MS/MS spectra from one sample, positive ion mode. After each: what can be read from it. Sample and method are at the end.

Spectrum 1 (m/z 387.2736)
vs [> 50 %]: 205.131 [C10H18N2NaO+]. m [5–20 %]: 178.120 [C9H17NNaO+] 181.049 206.134. w [≤ 5 %]: 105.034 137.060 161.096 165.091 197.012 267.054.
Call: Ion formula C20H36N4NaO2+; adduct and structure open. A better scan would help confirm this. Retention 2.9 min.

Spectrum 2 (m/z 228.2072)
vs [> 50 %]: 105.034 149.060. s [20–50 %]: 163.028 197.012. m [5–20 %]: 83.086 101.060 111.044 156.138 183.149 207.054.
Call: Tentative composition C12H26N3O+. A better scan would help confirm this. Retention 3.0 min.

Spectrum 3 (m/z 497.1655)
vs [> 50 %]: 151.039 [C8H7O3+]. m [5–20 %]: 152.042 153.055 [C8H9O3+] 169.049 [C8H9O4+] 185.081 [C9H13O4+] 295.081 [C14H15O7+]. w [≤ 5 %]: 81.034 125.060 [C7H9O2+] 275.091 313.091.
Call: [M+H]+ of C23H28O12; a weak lead is COc1cc(C(=O)OCC2OC(Oc3cc(OC)c(OC)c(OC)c3)C(O)C(O)C2O)ccc1O or something close to it. Retention 3.0 min.
Candidates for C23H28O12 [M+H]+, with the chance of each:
COc1cc(C(=O)OCC2OC(Oc3cc(OC)c(OC)c(OC)c3)C(O)C(O)C2O)ccc1O 53%
other 47%

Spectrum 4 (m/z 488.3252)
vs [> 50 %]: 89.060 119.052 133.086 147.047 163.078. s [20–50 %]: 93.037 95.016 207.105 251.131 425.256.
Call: By mass alone: 133.086 C6H13O3+, 89.060 C4H9O2+. Commonly read as 133.086 (polyethylene glycol unit), 89.060 (polyethylene glycol unit), though other structures fit. Formula: undetermined. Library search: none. Retention 3.1 min.

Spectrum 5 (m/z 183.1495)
vs [> 50 %]: 156.138 [C9H18NO+ loss of HCN]. s [20–50 %]: 100.076 [C5H10NO+ loss of C5H9N] 137.132. m [5–20 %]: 81.070 [C6H9+] 85.065 [C5H9O+ loss of C5H10N2] 95.086 [C7H11+ loss of C3H8N2O] 113.964 153.055 157.142 183.150 [C10H19N2O+ precursor].
Call: Ion C10H19N2O+, likely [M+H]+ of C10H18N2O; structure open. A better scan would help confirm this. Retention 3.0 min.

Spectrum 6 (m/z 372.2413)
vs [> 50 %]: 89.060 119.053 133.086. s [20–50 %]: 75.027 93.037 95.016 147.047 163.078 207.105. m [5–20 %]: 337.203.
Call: Precursor loses H2O + NH3 to 337.203. By mass alone: 133.086 C6H13O3+, 89.060 C4H9O2+. Commonly read as 133.086 (polyethylene glycol unit), 89.060 (polyethylene glycol unit), though other structures fit. Formula: undetermined. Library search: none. Retention 2.9 min.

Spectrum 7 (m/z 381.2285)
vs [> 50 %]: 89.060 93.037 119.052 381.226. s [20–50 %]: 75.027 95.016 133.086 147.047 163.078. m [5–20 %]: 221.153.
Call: Tentative composition C21H33O6+. A better scan would help confirm this. Some main peaks are unassigned, so the spectrum may be mixed. Retention 3.0 min.

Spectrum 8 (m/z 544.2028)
vs [> 50 %]: 181.049 [C9H9O4+]. m [5–20 %]: 153.055 [C8H9O3+] 182.053 185.081 [C9H13O4+] 199.060 [C9H11O5+] 325.091 [C15H17O8+]. w [≤ 5 %]: 89.060 140.047 155.070 343.102 [C15H19O9+].
Call: [M+NH4]+ of C24H30O13; a weak lead is COc1cc(C(=O)OCC2OC(Oc3cc(OC)c(OC)c(OC)c3)C(O)C(O)C2O)cc(OC)c1O or something close to it. Retention 2.9 min.
Candidates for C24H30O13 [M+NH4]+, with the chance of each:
COc1cc(C(=O)OCC2OC(Oc3cc(OC)c(OC)c(OC)c3)C(O)C(O)C2O)cc(OC)c1O 38%
other 62%

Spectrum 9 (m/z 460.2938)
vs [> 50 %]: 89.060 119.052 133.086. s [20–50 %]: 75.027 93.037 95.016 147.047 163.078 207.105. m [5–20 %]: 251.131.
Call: By mass alone: 133.086 C6H13O3+, 89.060 C4H9O2+. Commonly read as 133.086 (polyethylene glycol unit), 89.060 (polyethylene glycol unit), though other structures fit. Formula: undetermined. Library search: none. Retention 3.1 min.

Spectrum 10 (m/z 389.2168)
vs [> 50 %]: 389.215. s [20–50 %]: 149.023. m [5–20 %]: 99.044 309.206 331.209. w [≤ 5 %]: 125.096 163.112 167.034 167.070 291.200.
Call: By mass alone: 125.096 C8H13O+, 99.044 C5H7O2+. Formula: undetermined. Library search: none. Retention 3.1 min.

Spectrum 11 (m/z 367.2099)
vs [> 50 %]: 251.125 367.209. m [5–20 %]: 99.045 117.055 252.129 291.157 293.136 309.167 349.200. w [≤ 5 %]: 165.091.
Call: Probably not a sample metabolite as such: magnesium adduct ion, MgC16H36O5Cl+. Retention 3.0 min.

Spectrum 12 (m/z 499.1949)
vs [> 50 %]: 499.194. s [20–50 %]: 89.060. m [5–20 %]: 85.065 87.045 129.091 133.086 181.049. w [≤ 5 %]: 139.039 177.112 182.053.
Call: By mass alone: 139.039 C7H7O3+, 133.086 C6H13O3+, 129.091 C7H13O2+, 89.060 C4H9O2+, 87.045 C4H7O2+, 85.065 C5H9O+. Commonly read as 133.086 (polyethylene glycol unit), 89.060 (polyethylene glycol unit), though other structures fit. Formula: undetermined. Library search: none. Retention 2.9 min.

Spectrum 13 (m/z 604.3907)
vs [> 50 %]: 87.045 [C4H7O2+] 89.060 [C4H9O2+] 133.086 [C6H13O3+]. s [20–50 %]: 85.065 [C5H9O+] 129.091 [C7H13O2+]. m [5–20 %]: 117.091 [C6H13O2+] 131.070 [C6H11O3+] 134.089 173.117 [C9H17O3+] 177.112 [C8H17O4+].
Call: Tentatively C=CCOCCOCCOCCOCCOCCOCCOCCOCCOCCOCCOCCOCCO (C27H54O13, [M+NH4]+). Retention 3.1 min.
Candidates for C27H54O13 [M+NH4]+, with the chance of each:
C=CCOCCOCCOCCOCCOCCOCCOCCOCCOCCOCCOCCOCCO 56%
other 44%

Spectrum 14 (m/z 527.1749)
vs [> 50 %]: 181.049 [C9H9O4+]. m [5–20 %]: 153.055 [C8H9O3+] 182.053 185.081 [C9H13O4+] 199.060 [C9H11O5+] 325.091 [C15H17O8+]. w [≤ 5 %]: 81.034 140.047 155.070 [C8H11O3+] 343.102.
Call: [M+H]+ of C24H30O13; a weak lead is COc1cc(C(=O)OCC2OC(Oc3cc(OC)c(OC)c(OC)c3)C(O)C(O)C2O)cc(OC)c1O or something close to it. Retention 2.9 min.
Candidates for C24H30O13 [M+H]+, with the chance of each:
COc1cc(C(=O)OCC2OC(Oc3cc(OC)c(OC)c(OC)c3)C(O)C(O)C2O)cc(OC)c1O 12%
COc1cc(OC)c(OC2OC(COC(=O)c3cc(OC)c(O)c(OC)c3)C(O)C(O)C2O)c(OC)c1 (in silico) 4%
other 84%

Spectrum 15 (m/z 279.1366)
vs [> 50 %]: 211.075 [C14H11O2+ loss of C5H8] 225.091 [C15H13O2+ loss of C4H6] 237.091 [C16H13O2+ loss of C3H6] 279.137 [C19H19O2+ precursor]. m [5–20 %]: 107.049 [C7H7O+] 117.070 [C9H9+] 212.079 226.094 232.169 238.095.
Call: [M+H]+ of C19H18O2; a weak lead is Oc1ccc2cc1Oc1ccc(cc1)CCC=CC=CC2 or something close to it. Retention 3.1 min.
Candidates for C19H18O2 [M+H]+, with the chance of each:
Oc1ccc2cc1Oc1ccc(cc1)CCC=CC=CC2 41%
Oc1ccc2cc1-c1cc(ccc1O)CCC=CC=CC2 3%
other 56%

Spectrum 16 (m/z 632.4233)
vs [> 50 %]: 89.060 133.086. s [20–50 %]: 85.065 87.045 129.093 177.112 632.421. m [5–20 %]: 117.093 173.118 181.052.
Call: By mass alone: 173.118 C9H17O3+, 133.086 C6H13O3+, 89.060 C4H9O2+, 87.045 C4H7O2+, 85.065 C5H9O+. Commonly read as 133.086 (polyethylene glycol unit), 89.060 (polyethylene glycol unit), though other structures fit. Formula: undetermined. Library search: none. Retention 3.1 min.

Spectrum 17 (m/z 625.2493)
vs [> 50 %]: 181.049 [C9H9O4+]. m [5–20 %]: 182.053 199.060 [C9H11O5+] 265.143 [C15H21O4+]. w [≤ 5 %]: 140.047 155.070 193.086 266.147 325.091 [C15H17O8+] 343.102 [C15H19O9+].
Call: [M+H]+ of C30H40O14; a weak lead is COc1cc(C(=O)OCC2OC(OC3CC4(C)COC(C)(C3)C4(O)C=CC(C)=CC(=O)O)C(O)C(O)C2O)cc(OC)c1O or something close to it. Retention 3.0 min.
Candidates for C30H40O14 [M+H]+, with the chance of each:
COc1cc(C(=O)OCC2OC(OC3CC4(C)COC(C)(C3)C4(O)C=CC(C)=CC(=O)O)C(O)C(O)C2O)cc(OC)c1O 64%
other 36%

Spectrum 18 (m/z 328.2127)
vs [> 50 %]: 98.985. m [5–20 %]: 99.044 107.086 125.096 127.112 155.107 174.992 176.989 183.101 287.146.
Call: Tentative composition C17H30NO5+. Possibly formed in the source. Some main peaks are unassigned, so the spectrum may be mixed. Retention 3.1 min.

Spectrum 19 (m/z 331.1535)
vs [> 50 %]: 98.985 137.060 [C8H9O2+] 151.075 [C9H11O2+]. s [20–50 %]: 149.060 [C9H9O2+] 167.070 [C9H11O3+] 189.091 [C12H13O2+] 227.107 [C15H15O2+] 255.101 [C16H15O3+ loss of C3H8O2] 287.127 [C17H19O4+ loss of C2H4O] 331.157 [C19H23O5+ precursor].
Call: Ion C19H23O5+, likely [M+H]+ of C19H22O5; structure open. Retention 3.1 min.

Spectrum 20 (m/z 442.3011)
vs [> 50 %]: 89.060 [C4H9O2+] 133.086 [C6H13O3+]. s [20–50 %]: 87.045 [C4H7O2+] 177.112 [C8H17O4+]. m [5–20 %]: 85.065 [C5H9O+] 99.081 [C6H11O+] 101.060 [C5H9O2+] 129.091 [C7H13O2+] 143.107 [C8H15O2+] 327.201 [C14H31O8+].
Call: Ion C20H44NO9+, likely [M+NH4]+ of C20H40O9; structure open. A better scan would help confirm this. Retention 3.1 min.
Candidates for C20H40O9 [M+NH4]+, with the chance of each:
C=CCOCCOCCOCCOCCOCCOCCOCCOCCOC 35%
COCCOCCOCCOCCOCCOCCOCCC(=O)OC(C)(C)C 3%
other 62%

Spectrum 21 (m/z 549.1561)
vs [> 50 %]: 181.050 [C9H9O4+]. m [5–20 %]: 89.061 95.050 99.045 [C5H7O2+] 123.081 [C8H11O+] 137.061 149.097 [C10H13O+] 161.063 182.055 189.130.
Call: [M+Na]+ of C24H30O13; a weak lead is COc1cc(C(=O)OCC2OC(Oc3cc(OC)c(OC)c(OC)c3)C(O)C(O)C2O)cc(OC)c1O or something close to it. A better scan would help confirm this. Retention 3.0 min.
Candidates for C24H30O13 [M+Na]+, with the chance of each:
COc1cc(C(=O)OCC2OC(Oc3cc(OC)c(OC)c(OC)c3)C(O)C(O)C2O)cc(OC)c1O 15%
other 85%

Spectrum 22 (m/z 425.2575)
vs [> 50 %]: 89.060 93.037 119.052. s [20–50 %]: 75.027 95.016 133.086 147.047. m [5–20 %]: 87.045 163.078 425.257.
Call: Candidate ion formulas, none certain: C20H41O7S+ (94% of fragment height). Top candidate: [M+H]+ of C20H40O7S. Assuming C20H41O7S+: peaks explained: 163.078 C7H15O2S+, 147.047 C6H11O2S+, 133.086 C6H13O3+, 119.052 C5H11OS+, 95.016 C2H7O2S+, 93.037 C3H9OS+, 89.060 C4H9O2+, 87.045 C4H7O2+, 75.027 C3H7S+. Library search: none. Retention 3.0 min.

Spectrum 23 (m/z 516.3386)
vs [> 50 %]: 87.045 [C4H7O2+] 89.060 [C4H9O2+] 133.086 [C6H13O3+]. s [20–50 %]: 85.065 [C5H9O+] 129.091 [C7H13O2+]. m [5–20 %]: 117.091 [C6H13O2+] 134.089 173.117 [C9H17O3+] 177.112 [C8H17O4+] 499.311 [C23H47O11+ loss of NH3].
Call: Tentatively C=CCOCCOCCOCCOCCOCCOCCOCCOCCOCCOCCO (C23H46O11, [M+NH4]+). Class: Organooxygen compounds. Retention 2.9 min.
Candidates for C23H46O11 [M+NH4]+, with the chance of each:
C=CCOCCOCCOCCOCCOCCOCCOCCOCCOCCOCCO 61%
other 39%

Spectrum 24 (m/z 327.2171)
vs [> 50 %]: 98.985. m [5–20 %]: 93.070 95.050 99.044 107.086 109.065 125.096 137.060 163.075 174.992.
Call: Ion formula C18H31O5+; adduct and structure open. A better scan would help confirm this. Some main peaks are unassigned, so the spectrum may be mixed. Retention 3.0 min.

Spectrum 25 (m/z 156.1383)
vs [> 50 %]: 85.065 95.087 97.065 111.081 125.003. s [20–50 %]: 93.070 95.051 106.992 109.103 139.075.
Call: Ion formula C9H18NO+; adduct and structure open. Retention 2.9 min.

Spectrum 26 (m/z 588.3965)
vs [> 50 %]: 87.045 [C4H7O2+] 89.060 [C4H9O2+] 133.086 [C6H13O3+]. s [20–50 %]: 85.066 129.091 [C7H13O2+]. m [5–20 %]: 117.092 [C6H13O2+] 173.118 [C9H17O3+] 177.112 [C8H17O4+] 181.049 [C9H9O4+] 588.401 [C27H58NO12+ precursor].
Call: Tentative composition C27H58NO12+. The call may need more than this one scan. Retention 3.0 min.

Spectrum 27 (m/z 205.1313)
vs [> 50 %]: 178.120 [C9H17NNaO+ loss of HCN] 205.131 [C10H18N2NaO+ precursor]. m [5–20 %]: 179.124. w [≤ 5 %]: 119.086 137.096 145.064 145.102 149.096 [C10H13O+ loss of H5N2Na] 161.096 196.131.
Call: Tentative composition C10H18N2NaO+. Retention 2.9 min.

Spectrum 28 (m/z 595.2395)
vs [> 50 %]: 151.039 [C8H7O3+]. s [20–50 %]: 265.143 [C15H21O4+]. m [5–20 %]: 152.042 169.049 [C8H9O4+] 295.081 [C14H15O7+] 313.091 [C14H17O8+]. w [≤ 5 %]: 111.044 [C6H7O2+] 139.039 [C7H7O3+] 193.086 [C11H13O3+] 247.133 [C15H19O3+].
Call: Tentative composition C29H39O13+. Retention 3.0 min.

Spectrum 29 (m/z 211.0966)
vs [> 50 %]: 105.034 [C7H5O+ benzoyl] 149.060 [C9H9O2+ loss of C2H6O2]. m [5–20 %]: 106.037 150.063. w [≤ 5 %]: 95.050.
Call: Likely 2-(2-Hydroxyethoxy)ethyl benzoate, O=C(OCCOCCO)c1ccccc1 (C11H14O4, [M+H]+). Retention 3.0 min.
Candidates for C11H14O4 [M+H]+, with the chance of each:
2-(2-Hydroxyethoxy)ethyl benzoate, O=C(OCCOCCO)c1ccccc1 76%
other 24%

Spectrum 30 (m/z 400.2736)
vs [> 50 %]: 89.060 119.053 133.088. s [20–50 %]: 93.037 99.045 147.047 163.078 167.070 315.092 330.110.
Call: By mass alone: 99.045 C5H7O2+, 89.060 C4H9O2+. Commonly read as 89.060 (polyethylene glycol unit), though other structures fit. Formula: undetermined. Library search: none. Retention 3.0 min.

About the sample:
Listed for the study as a whole: Homo sapiens, environmental samples
Mass spectrometer: Orbitrap (Q-Exactive)
Preparation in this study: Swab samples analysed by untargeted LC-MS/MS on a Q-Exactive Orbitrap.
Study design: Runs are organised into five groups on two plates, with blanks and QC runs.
Material: swab
MassIVE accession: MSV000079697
